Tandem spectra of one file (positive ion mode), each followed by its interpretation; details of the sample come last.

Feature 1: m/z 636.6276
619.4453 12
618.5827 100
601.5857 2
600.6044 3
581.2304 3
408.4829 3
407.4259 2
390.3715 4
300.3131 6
Best ion formula, uncertain: C41H82NO3+. Some main peaks are unassigned, so the spectrum may be mixed. It comes off at 24.8 min.

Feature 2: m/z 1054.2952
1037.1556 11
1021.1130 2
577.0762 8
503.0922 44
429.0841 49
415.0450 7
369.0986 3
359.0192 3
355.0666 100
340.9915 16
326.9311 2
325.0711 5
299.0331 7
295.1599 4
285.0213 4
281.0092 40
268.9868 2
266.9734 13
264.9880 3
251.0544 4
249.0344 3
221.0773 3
Reads as siloxane background ion. A better scan would help confirm this. It comes off at 24.9 min.

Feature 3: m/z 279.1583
149.0233 100 C8H5O3+
C16H23O4+; most likely C16H22O4 as [M+H]+. No structure assigned. Likely class: Benzene and substituted derivatives. A better scan would help confirm this. It comes off at 24.5 min.
Structure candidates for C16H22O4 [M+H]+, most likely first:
Dibutyl phthalate, CCCCOC(=O)c1ccccc1C(=O)OCCCC, p=0.25
Diisobutyl phthalate, CC(C)COC(=O)c1ccccc1C(=O)OCC(C)C, p=0.07
Octyl hydrogen phthalate, CCCCCCCCOC(=O)c1ccccc1C(=O)O, p=0.05
not listed, p=0.63

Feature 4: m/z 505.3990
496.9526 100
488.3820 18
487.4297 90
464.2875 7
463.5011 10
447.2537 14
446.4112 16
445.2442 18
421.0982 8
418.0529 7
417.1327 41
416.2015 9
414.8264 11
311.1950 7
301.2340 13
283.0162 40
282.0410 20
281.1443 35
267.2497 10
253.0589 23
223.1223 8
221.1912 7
Best ion formula, uncertain: C30H53N2O4+. A better scan would help confirm this. Some main peaks are unassigned, so the spectrum may be mixed. It comes off at 24.9 min.

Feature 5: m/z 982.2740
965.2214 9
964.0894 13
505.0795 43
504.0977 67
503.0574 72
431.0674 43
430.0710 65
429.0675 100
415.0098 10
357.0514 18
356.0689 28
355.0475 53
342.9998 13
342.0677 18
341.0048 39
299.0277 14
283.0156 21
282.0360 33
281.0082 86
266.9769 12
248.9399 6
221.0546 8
Reads as siloxane background ion. A better scan would help confirm this. It comes off at 24.5 min.

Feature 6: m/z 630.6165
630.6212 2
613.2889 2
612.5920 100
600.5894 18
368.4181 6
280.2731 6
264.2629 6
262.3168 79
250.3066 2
Composition C42H80NO2+; not identified further. A better scan would help confirm this. Some main peaks are unassigned, so the spectrum may be mixed. It comes off at 24.4 min.

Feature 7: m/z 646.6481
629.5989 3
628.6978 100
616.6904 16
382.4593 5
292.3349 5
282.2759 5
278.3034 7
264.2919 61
Composition C43H84NO2+; not identified further. A better scan would help confirm this. Some main peaks are unassigned, so the spectrum may be mixed. It comes off at 25.6 min.

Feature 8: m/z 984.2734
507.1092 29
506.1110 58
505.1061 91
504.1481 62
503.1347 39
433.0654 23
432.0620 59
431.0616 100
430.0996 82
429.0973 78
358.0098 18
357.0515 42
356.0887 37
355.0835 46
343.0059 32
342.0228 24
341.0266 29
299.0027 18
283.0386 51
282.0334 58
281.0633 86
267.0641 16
Reads as siloxane background ion. A better scan would help confirm this. It comes off at 24.5 min.

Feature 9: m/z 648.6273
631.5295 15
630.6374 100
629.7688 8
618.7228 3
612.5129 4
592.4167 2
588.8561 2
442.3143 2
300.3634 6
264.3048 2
Best ion formula, uncertain: C42H82NO3+. A better scan would help confirm this. It comes off at 24.3 min.

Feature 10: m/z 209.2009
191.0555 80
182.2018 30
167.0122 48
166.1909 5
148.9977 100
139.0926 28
Composition C13H25N2+; not identified further. A better scan would help confirm this. Some main peaks are unassigned, so the spectrum may be mixed. It comes off at 24.8 min.

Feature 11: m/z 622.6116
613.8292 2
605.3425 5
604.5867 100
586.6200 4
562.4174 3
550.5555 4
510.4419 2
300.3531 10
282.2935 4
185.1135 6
Best ion formula, uncertain: C40H80NO3+. A better scan would help confirm this. Some main peaks are unassigned, so the spectrum may be mixed. It comes off at 24.4 min.

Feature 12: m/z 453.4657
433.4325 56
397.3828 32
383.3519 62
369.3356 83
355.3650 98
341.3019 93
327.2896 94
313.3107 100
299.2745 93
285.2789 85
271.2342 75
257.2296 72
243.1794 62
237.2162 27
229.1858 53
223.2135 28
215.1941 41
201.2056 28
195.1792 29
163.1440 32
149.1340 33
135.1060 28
C30H61O2+; most likely C30H60O2 as [M+H]+. No structure assigned. Some main peaks are unassigned, so the spectrum may be mixed. It comes off at 25.0 min.

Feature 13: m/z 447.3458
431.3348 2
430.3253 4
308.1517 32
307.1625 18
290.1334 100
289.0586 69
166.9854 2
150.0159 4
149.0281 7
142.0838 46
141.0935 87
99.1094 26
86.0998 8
Best ion formula, uncertain: C28H47O4+. A better scan would help confirm this. Some main peaks are unassigned, so the spectrum may be mixed. It comes off at 24.8 min.

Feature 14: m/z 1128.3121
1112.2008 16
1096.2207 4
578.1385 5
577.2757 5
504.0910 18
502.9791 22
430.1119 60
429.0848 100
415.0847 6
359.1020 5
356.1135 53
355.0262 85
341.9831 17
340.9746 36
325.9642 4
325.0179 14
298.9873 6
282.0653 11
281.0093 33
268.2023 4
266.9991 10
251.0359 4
Reads as siloxane background ion. A better scan would help confirm this. It comes off at 25.4 min.

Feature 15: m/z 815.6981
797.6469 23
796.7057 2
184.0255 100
Best ion formula, uncertain: C47H96N2O6P+. It comes off at 24.3 min.

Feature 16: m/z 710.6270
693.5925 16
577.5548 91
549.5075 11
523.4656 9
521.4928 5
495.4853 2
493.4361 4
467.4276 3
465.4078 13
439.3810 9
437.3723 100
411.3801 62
Composition C43H84NO6+; not identified further. A better scan would help confirm this. It comes off at 25.2 min.

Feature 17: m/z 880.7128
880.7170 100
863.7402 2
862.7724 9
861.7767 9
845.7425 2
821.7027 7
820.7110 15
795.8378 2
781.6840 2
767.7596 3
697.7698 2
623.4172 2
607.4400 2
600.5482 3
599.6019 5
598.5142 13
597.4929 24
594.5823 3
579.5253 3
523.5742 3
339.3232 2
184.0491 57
Best ion formula, uncertain: C52H99NO7P+. A better scan would help confirm this. It comes off at 24.7 min.

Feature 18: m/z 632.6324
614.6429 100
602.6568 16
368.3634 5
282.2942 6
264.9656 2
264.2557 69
Composition C42H82NO2+; not identified further. A better scan would help confirm this. Some main peaks are unassigned, so the spectrum may be mixed. It comes off at 25.3 min.

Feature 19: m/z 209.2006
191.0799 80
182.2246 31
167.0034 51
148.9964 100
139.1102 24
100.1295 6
Composition C13H25N2+; not identified further. A better scan would help confirm this. Some main peaks are unassigned, so the spectrum may be mixed. It comes off at 25.3 min.

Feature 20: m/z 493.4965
493.4978 100 C33H65O2+ (precursor)
440.4542 8
439.4507 51 C29H59O2+ loss of C4H6
419.4248 3 C29H55O+ loss of C4H10O
181.1587 2 C12H21O+
177.1639 2 C13H21+
167.1430 3 C11H19O+
163.1481 3 C12H19+
153.1274 3 C10H17O+
149.1324 4 C11H17+
139.1117 4 C9H15O+
137.1324 4 C10H17+
135.1169 3 C10H15+
125.1324 3 C9H17+
125.0960 3 C8H13O+
123.1168 7 C9H15+
121.1011 2 C9H13+
111.1167 7 C8H15+
109.1010 10 C8H13+
103.0751 2 C5H11O2+
97.1009 10 C7H13+
95.0852 12 C7H11+
Best ion formula, uncertain: C33H65O2+. A better scan would help confirm this. It comes off at 24.6 min.

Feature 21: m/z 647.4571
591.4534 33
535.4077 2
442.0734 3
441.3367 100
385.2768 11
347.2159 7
Composition C42H64O3P+; not identified further. A better scan would help confirm this. It comes off at 24.5 min.

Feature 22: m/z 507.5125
507.5137 100 C34H67O2+ (precursor)
454.4707 12
453.4669 48 C30H61O2+ loss of C4H6
433.4410 3 C30H57O+ loss of C4H10O
181.1588 3 C12H21O+
177.1641 3 C13H21+
167.1433 3 C11H19O+
163.1483 3 C12H19+
153.1276 4 C10H17O+
149.1326 4 C11H17+
139.1119 4 C9H15O+
137.1327 4 C10H17+
135.1170 4 C10H15+
125.1325 3 C9H17+
125.0962 3 C8H13O+
123.1170 7 C9H15+
121.1012 2 C9H13+
111.1168 7 C8H15+
109.1012 11 C8H13+
103.0753 2 C5H11O2+
97.1010 11 C7H13+
95.0854 13 C7H11+
Best ion formula, uncertain: C34H67O2+. It comes off at 25.0 min.

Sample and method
Species: Homo sapiens
Study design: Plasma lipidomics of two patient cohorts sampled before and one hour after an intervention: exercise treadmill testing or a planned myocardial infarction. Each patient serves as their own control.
Material: plasma
Extract: modified Folch chloroform/methanol
Method: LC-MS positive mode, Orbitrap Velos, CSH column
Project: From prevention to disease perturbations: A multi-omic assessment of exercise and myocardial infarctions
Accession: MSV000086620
